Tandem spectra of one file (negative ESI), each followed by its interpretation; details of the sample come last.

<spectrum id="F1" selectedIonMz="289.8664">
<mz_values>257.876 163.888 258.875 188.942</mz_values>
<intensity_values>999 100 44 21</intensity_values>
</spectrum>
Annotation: Reads as inorganic or metal-containing ion. This scan alone may not settle the call. Confidence 0.78. Retention 29.3 min. Collision energy 21.5.

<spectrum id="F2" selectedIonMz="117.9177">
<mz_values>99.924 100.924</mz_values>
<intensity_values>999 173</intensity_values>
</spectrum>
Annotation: Reads as inorganic or metal-containing ion. This scan alone may not settle the call. Confidence 0.78. The spectrum may be mixed. Retention 29.3 min. Collision energy 21.5.

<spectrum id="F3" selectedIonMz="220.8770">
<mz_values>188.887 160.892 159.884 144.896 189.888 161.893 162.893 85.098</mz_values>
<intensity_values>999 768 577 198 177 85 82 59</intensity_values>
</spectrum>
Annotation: Reads as inorganic or metal-containing ion. Confidence 0.80. Retention 29.3 min. Collision energy 21.5.

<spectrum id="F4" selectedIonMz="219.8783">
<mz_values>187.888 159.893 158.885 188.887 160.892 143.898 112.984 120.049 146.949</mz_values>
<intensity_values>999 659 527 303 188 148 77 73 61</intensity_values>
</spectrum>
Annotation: Reads as inorganic or metal-containing ion. Confidence 0.80. Retention 29.3 min. Collision energy 21.5.

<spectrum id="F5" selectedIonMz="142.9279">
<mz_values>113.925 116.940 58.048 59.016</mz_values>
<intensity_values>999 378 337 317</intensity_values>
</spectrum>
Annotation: Reads as inorganic or metal-containing ion. This scan alone may not settle the call. Confidence 0.78. The spectrum may be mixed. Retention 29.3 min. Collision energy 21.5.

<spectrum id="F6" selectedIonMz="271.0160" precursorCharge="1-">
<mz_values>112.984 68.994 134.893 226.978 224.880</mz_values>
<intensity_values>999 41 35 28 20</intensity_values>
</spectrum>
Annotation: Reads as inorganic or metal-containing ion. Confidence 0.80. Retention 29.3 min. Collision energy 21.5.

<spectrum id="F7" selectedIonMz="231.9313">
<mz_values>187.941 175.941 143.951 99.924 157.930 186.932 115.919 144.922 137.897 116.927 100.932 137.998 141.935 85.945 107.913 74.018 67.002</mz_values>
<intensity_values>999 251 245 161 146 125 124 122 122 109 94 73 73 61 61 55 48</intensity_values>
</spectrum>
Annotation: Reads as inorganic or metal-containing ion. Confidence 0.80. Retention 29.3 min. Collision energy 21.5.

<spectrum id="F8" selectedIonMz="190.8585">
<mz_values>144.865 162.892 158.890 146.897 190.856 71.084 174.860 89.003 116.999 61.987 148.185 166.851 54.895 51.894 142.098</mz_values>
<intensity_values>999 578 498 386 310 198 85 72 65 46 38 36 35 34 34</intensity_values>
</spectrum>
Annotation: Reads as inorganic or metal-containing ion. Confidence 0.80. The spectrum may be mixed. Retention 29.3 min. Collision energy 21.5.

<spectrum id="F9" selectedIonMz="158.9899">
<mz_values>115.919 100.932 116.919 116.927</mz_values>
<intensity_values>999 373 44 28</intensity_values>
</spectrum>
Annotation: Reads as inorganic or metal-containing ion. Confidence 0.80. The spectrum may be mixed. Retention 29.3 min. Collision energy 21.5.

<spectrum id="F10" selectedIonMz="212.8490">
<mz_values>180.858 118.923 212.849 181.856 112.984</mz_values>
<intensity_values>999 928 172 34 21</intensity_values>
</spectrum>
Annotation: Reads as inorganic or metal-containing ion. Confidence 0.80. The spectrum may be mixed. Retention 29.3 min. Collision energy 21.5.

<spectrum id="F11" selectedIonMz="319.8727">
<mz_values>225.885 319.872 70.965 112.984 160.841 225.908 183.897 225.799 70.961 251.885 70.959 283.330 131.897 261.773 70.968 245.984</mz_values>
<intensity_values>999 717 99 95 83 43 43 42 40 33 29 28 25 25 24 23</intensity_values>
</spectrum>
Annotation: Reads as inorganic or metal-containing ion. Confidence 0.80. Retention 29.3 min. Collision energy 21.5.

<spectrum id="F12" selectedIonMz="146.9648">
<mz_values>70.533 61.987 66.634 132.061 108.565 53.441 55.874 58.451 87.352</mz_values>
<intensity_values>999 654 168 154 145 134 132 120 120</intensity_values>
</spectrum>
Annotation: Reads as inorganic or metal-containing ion. This scan alone may not settle the call. Confidence 0.78. Retention 29.3 min. Collision energy 21.5.

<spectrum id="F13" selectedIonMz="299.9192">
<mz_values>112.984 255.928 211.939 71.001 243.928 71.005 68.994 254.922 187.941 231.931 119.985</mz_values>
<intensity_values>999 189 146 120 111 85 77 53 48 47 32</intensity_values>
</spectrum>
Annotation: Reads as inorganic or metal-containing ion. Confidence 0.80. Retention 29.3 min. Collision energy 21.5.

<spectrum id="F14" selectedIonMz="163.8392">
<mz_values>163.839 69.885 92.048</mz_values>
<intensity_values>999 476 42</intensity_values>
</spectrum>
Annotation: Reads as inorganic or metal-containing ion. This scan alone may not settle the call. Confidence 0.78. Retention 29.3 min. Collision energy 21.5.

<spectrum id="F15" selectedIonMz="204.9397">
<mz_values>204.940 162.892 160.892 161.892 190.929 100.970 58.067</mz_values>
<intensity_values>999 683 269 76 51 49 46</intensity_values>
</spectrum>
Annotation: Reads as inorganic or metal-containing ion. This scan alone may not settle the call. Confidence 0.78. Retention 29.3 min. Collision energy 21.5.

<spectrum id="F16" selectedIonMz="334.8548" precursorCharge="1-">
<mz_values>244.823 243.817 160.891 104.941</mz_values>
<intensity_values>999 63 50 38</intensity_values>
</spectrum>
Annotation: Reads as inorganic or metal-containing ion. This scan alone may not settle the call. Confidence 0.78. Retention 29.4 min. Collision energy 21.5.

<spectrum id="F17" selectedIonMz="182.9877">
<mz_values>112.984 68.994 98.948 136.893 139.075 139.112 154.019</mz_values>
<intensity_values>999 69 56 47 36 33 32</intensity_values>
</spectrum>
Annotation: Reads as inorganic or metal-containing ion. This scan alone may not settle the call. Confidence 0.78. The spectrum may be mixed. Retention 29.4 min. Collision energy 21.5.

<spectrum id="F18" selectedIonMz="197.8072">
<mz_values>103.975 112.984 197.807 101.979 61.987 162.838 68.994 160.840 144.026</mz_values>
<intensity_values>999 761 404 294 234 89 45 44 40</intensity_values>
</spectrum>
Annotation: Reads as inorganic or metal-containing ion. Confidence 0.80. The spectrum may be mixed. Retention 29.4 min. Collision energy 21.5.

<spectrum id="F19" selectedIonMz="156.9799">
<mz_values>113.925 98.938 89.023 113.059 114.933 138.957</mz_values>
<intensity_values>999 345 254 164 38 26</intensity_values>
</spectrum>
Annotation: Reads as inorganic or metal-containing ion. Confidence 0.80. The spectrum may be mixed. Retention 29.4 min. Collision energy 21.5.

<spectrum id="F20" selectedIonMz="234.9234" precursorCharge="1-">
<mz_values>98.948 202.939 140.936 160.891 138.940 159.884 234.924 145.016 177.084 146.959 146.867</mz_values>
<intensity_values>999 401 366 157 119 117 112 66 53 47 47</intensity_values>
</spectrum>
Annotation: Reads as inorganic or metal-containing ion. Confidence 0.80. Retention 29.4 min. Collision energy 21.5.

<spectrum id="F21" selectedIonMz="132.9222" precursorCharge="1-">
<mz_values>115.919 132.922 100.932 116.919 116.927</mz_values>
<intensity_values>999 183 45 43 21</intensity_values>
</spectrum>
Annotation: Reads as inorganic or metal-containing ion. This scan alone may not settle the call. Confidence 0.77. Retention 29.4 min. Collision energy 21.5.

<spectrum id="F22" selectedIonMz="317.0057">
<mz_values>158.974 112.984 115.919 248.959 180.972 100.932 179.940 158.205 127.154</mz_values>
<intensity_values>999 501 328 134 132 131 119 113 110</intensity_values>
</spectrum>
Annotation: Reads as inorganic or metal-containing ion. Confidence 0.80. Retention 29.4 min. Collision energy 21.5.

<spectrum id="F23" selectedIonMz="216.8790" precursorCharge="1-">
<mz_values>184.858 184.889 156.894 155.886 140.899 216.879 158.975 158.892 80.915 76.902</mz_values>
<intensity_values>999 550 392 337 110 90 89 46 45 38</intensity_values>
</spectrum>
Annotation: Reads as inorganic or metal-containing ion. Confidence 0.80. The spectrum may be mixed. Retention 29.4 min. Collision energy 21.5.

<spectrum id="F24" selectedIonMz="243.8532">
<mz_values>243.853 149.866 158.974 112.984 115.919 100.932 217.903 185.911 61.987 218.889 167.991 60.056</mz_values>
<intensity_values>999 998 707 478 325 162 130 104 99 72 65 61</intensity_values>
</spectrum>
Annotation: Reads as inorganic or metal-containing ion. Confidence 0.80. The spectrum may be mixed. Retention 29.4 min. Collision energy 21.5.

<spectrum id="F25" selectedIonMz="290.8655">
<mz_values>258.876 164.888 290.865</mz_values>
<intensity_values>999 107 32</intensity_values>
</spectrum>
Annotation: Reads as inorganic or metal-containing ion. This scan alone may not settle the call. Confidence 0.78. Retention 29.4 min. Collision energy 21.5.

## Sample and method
Source: Solanum lycopersicum
MS platform: Thermo Q Exactive Plus Orbitrap
Run details: method: C30 reversed phase, negative mode; treatment: hypoxia (48 h waterlogging); strain: Moneymaker; extract: isopropanol/chloroform/methanol lipid extraction; material: roots; chromatography: Reversed phase; Thermo Accucore C30 (150 x 2.1mm,2.6um)
Data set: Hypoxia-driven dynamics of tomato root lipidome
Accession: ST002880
